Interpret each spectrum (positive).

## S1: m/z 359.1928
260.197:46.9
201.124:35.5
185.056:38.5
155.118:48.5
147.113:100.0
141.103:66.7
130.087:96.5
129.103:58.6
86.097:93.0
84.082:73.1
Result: Likely formula C15H26N4O6 ([M+H]+, ion C15H27N4O6+). A better scan would help confirm this. (p = 0.83). tR 194 s.
Peak formulas, by exact mass: 260.197 C12H26N3O3+ (loss of C3HNO3) | 201.124 C9H17N2O3+ | 185.056 C7H9N2O4+ | 155.118 C8H15N2O+ | 147.113 C6H15N2O2+ | 141.103 C7H13N2O+ | 130.087 C6H12NO2+ | 129.103 C6H13N2O+ | 86.097 C5H12N+ | 84.082 C5H10N+

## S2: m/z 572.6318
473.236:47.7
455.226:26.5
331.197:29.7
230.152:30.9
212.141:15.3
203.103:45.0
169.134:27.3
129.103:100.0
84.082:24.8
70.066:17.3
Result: Small ions: 129.103 C6H13N2O+, 84.082 C5H10N+, 70.066 C4H8N+. tR 190 s.

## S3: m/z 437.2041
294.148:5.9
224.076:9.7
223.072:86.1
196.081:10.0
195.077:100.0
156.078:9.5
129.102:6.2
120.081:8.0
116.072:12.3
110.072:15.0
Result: Tentative composition C20H29N4O7+. (p = 0.58). tR 199 s.
Peak formulas, by exact mass: 223.072 C10H11N2O4+ | 195.077 C9H11N2O3+ | 129.102 C6H13N2O+ | 120.081 C8H10N+ | 116.072 C5H10NO2+ | 110.072 C5H8N3+

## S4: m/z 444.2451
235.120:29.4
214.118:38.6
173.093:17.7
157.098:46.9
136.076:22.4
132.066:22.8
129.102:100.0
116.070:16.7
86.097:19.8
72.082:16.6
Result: Likely formula C19H33N5O7 ([M+H]+, ion C19H34N5O7+). (p = 0.81). tR 189 s.
Peak formulas, by exact mass: 235.120 C11H15N4O2+ | 173.093 C7H13N2O3+ | 157.098 C7H13N2O2+ | 136.076 C8H10NO+ | 132.066 C5H10NO3+ | 129.102 C6H13N2O+ | 86.097 C5H12N+
Structure candidates for C19H33N5O7 [M+H]+, most likely first: CC(C)C(NC(=O)CN)C(=O)NCC(=O)NC(C(=O)N1CC(O)CC1C(=O)O)C(C)C (in silico): 15% | something else: 85%

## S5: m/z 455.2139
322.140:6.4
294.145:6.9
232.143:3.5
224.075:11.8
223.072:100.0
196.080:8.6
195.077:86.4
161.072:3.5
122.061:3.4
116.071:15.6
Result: Tentative composition C20H31N4O8+. This ion alone may not settle the call. (p = 0.69). tR 189 s.
Peak formulas, by exact mass: 322.140 C15H20N3O5+ | 294.145 C14H20N3O4+ | 223.072 C10H11N2O4+ | 195.077 C9H11N2O3+ | 116.071 C5H10NO2+

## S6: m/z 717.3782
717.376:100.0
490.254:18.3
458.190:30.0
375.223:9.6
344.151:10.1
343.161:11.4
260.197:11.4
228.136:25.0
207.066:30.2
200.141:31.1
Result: Likely formula C30H52N8O12 ([M+H]+, ion C30H53N8O12+). (p = 0.84). tR 194 s.
Peak formulas, by exact mass: 717.376 C30H53N8O12+ precursor | 458.190 C18H28N5O9+ | 228.136 C10H18N3O3+ | 207.066 C11H11O4+ | 200.141 C9H18N3O2+

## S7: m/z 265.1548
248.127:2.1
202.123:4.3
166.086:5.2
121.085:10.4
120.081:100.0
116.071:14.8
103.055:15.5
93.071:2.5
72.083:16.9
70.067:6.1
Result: Likely Phenylalanylvaline, CC(C)C(NC(=O)C(N)Cc1ccccc1)C(=O)O or a close isomer (C14H20N2O3, [M+H]+). (p = 0.76). tR 197 s.
Peak formulas, by exact mass: 202.123 C13H16NO+ (loss of CH5NO2) | 166.086 C9H12NO2+ (loss of C5H9NO) | 120.081 C8H10N+ | 116.071 C5H10NO2+ | 103.055 C8H7+
Structure candidates for C14H20N2O3 [M+H]+, most likely first: Phenylalanylvaline, CC(C)C(NC(=O)C(N)Cc1ccccc1)C(=O)O: 76% | something else: 24%

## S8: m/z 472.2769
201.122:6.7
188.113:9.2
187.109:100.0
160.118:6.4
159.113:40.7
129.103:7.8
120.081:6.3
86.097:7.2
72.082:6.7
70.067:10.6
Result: Tentative composition C21H38N5O7+. (p = 0.53). tR 197 s.
Peak formulas, by exact mass: 187.109 C8H15N2O3+ | 159.113 C7H15N2O2+ | 129.103 C6H13N2O+ | 120.081 C8H10N+ | 86.097 C5H12N+

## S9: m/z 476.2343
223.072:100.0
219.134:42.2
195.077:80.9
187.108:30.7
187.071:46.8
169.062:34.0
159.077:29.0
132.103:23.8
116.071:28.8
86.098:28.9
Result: Likely formula C19H33N5O9 ([M+H]+, ion C19H34N5O9+). (p = 0.85). tR 191 s.
Peak formulas, by exact mass: 223.072 C10H11N2O4+ | 219.134 C9H19N2O4+ | 195.077 C9H11N2O3+ | 187.108 C8H15N2O3+ | 187.071 C5H9N5O3+• | 169.062 C7H9N2O3+ | 159.077 C6H11N2O3+ | 132.103 C6H14NO2+ | 116.071 C5H10NO2+ | 86.098 C5H12N+

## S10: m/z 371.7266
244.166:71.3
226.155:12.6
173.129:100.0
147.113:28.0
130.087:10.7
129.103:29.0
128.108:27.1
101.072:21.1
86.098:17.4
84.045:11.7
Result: Small ions: 147.113 C6H15N2O2+, 130.087 C6H12NO2+, 129.103 C6H13N2O+, 128.108 C7H14NO+, 101.072 C4H9N2O+, 84.045 C4H6NO+. tR 189 s.

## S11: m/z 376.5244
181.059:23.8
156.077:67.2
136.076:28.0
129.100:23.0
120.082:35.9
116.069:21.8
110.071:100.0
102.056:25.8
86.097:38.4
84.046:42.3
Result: Small ions: 136.076 C8H10NO+, 120.082 C8H10N+, 110.071 C5H8N3+, 102.056 C4H8NO2+, 86.097 C5H12N+. tR 192 s.

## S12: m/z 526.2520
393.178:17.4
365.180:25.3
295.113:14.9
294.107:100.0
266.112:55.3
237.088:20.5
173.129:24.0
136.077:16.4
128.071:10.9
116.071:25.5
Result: Small ions: 128.071 C6H10NO2+, 116.071 C5H10NO2+. Tentative formulas, best first: C29H34F2N3O4+ (score 0.09, explains 85%). tR 198 s.

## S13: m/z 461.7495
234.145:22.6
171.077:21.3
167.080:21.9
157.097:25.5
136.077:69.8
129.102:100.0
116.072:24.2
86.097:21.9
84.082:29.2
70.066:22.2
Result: Small ions: 171.077 C7H11N2O3+, 136.077 C8H10NO+, 86.097 C5H12N+, 70.066 C4H8N+. tR 188 s.

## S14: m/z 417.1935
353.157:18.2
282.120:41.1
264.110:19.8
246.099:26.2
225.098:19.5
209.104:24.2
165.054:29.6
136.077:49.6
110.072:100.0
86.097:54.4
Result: Small ions: 86.097 C5H12N+. tR 186 s.

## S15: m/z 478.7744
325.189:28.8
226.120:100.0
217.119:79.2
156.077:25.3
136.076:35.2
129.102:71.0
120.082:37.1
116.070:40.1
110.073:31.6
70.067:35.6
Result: Small ions: 156.077 C6H10N3O2+, 136.076 C8H10NO+, 116.070 C5H10NO2+. tR 196 s.

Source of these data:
Sample origin: Acinonyx jubatus
MS platform: maXis
Run details: method: C18 positive ESI maXis; material: feces; time: Pre-transition; health: healthy; treatment: diet change to new meat diet
Study: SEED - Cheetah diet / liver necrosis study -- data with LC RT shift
